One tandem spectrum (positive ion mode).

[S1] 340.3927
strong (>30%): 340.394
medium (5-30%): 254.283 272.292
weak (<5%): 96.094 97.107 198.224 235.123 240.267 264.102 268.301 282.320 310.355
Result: Ion formula probably C23H50N+. This scan alone may not settle the call. RT = 10.5 min

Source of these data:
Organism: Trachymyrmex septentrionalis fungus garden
Mass spectrometer: maXis
This injection: material: fungus garden; treatment: untreated (dry); time: day 2; extract: dichloromethane:methanol 2:1
Dataset: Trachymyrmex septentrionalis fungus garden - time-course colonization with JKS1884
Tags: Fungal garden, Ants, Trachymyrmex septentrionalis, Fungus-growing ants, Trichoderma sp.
